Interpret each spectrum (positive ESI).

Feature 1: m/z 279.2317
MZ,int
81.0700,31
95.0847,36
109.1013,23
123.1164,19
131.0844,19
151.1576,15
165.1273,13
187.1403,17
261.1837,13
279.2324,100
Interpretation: Composition C18H31O2+; not identified further. Elutes at 283 s.

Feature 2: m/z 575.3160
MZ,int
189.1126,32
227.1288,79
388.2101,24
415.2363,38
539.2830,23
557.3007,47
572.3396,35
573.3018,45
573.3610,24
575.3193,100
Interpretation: Unassigned. Elutes at 286 s.

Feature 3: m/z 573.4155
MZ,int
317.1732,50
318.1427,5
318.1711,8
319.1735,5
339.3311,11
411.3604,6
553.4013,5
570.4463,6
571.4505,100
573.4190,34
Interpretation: Ion formula probably C35H57O6+. This scan alone may not settle the call. Elutes at 511 s.

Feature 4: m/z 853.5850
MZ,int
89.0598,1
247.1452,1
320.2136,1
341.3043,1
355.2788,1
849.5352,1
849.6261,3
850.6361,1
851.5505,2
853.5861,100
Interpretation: Low-mass fragments fit 89.0598 C4H9O2+. Often a marker: 89.0598 (polyethylene glycol unit); isomers are possible. Elutes at 404 s.

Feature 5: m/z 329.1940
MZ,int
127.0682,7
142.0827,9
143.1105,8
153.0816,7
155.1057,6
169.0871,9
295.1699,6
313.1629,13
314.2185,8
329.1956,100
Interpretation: Not annotated. Elutes at 205 s.

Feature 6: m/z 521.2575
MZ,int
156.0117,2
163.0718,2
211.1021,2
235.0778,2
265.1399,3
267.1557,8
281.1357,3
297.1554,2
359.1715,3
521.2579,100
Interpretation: Not annotated. Elutes at 149 s.

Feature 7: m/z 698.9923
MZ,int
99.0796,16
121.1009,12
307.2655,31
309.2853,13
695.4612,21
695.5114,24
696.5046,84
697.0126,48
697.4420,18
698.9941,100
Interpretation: Low-mass fragments fit 121.1009 C9H13+. Elutes at 536 s.

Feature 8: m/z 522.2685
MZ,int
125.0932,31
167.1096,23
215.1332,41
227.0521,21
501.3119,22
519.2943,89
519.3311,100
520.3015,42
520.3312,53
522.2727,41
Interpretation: No confident match or formula. Elutes at 273 s.
